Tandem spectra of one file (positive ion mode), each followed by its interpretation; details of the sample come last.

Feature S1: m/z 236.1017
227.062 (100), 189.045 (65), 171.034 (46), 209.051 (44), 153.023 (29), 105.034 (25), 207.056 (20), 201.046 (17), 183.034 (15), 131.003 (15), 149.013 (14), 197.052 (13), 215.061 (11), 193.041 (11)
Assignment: Not annotated. RT = 4.8 min

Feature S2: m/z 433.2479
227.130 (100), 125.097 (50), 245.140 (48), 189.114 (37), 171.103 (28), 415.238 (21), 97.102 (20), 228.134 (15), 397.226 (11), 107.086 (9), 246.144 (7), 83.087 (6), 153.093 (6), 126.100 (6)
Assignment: Reads as magnesium adduct ion (MgC18H39N3O5S+). RT = 4.9 min

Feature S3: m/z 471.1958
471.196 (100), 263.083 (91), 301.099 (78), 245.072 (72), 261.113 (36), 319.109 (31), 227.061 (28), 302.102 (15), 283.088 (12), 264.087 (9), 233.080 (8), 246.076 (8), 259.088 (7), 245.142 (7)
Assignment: Candidate ion formulas, none certain: C25H31N2O5S+ (score 0.26, explains 100%). RT = 4.9 min

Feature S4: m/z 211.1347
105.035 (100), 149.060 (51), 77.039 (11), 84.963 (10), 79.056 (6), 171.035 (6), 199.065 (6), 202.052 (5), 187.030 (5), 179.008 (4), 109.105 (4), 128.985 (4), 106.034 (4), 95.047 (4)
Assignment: Likely formula C12H18O3 ([M+H]+, ion C12H19O3+). A better scan would help confirm this. RT = 5.0 min.
Peak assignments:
77.039: C6H5+
79.056: C6H7+
105.035: C7H5O+
149.060: C9H9O2+ (C3H10O lost)

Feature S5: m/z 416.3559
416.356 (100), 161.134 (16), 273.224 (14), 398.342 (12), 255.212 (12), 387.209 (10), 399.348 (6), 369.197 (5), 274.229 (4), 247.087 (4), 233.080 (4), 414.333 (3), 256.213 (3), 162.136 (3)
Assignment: Likely Tomatidine, CC1CCC2(NC1)OC1CC3C4CCC5CC(O)CCC5(C)C4CCC3(C)C1C2C (C27H45NO2, [M+H]+). Likely class: Steroids and steroid derivatives. RT = 5.0 min.
Candidates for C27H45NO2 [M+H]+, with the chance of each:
Tomatidine, CC1CCC2(NC1)OC1CC3C4CCC5CC(O)CCC5(C)C4CCC3(C)C1C2C (0.83)
not listed (0.17)
Peak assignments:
161.134: C12H17+
255.212: C19H27+
273.224: C19H29O+
398.342: C27H44NO+ (H2O lost)
416.356: C27H46NO2+ precursor

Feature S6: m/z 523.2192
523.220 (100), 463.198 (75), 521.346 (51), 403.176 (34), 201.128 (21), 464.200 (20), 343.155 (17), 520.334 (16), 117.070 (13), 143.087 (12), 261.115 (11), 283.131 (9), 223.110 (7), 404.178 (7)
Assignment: Likely formula C24H36O11 ([M+Na]+, ion C24H36NaO11+). RT = 5.0 min.
Peak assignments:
117.070: C9H9+
143.087: C11H11+
201.128: C14H17O+
261.115: C15H17O4+
343.155: C18H24NaO5+
523.220: C24H36NaO11+ precursor

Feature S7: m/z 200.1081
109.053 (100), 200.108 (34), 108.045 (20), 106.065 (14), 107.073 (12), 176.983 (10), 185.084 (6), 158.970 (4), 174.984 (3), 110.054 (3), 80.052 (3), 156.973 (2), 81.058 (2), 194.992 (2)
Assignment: Tentatively 3-(4-methylanilino)phenol, Cc1ccc(Nc2cccc(O)c2)cc1 or a related isomer (C13H13NO, [M+H]+). Likely class: Benzene and substituted derivatives. RT = 5.0 min.
Peak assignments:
106.065: C7H8N+ (C6H6O lost)
108.045: C6H6NO+ (C7H8 lost)
200.108: C13H14NO+ precursor

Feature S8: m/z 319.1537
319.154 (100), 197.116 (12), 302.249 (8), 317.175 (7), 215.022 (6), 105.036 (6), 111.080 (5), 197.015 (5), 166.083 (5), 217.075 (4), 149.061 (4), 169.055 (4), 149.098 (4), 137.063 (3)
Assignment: Tentative composition C18H23O5+. RT = 5.0 min

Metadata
Organism or sample type: Homo sapiens
Instrument: impact
Study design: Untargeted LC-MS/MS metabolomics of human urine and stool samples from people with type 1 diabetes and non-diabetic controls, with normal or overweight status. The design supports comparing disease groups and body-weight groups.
Material: Urine
Method: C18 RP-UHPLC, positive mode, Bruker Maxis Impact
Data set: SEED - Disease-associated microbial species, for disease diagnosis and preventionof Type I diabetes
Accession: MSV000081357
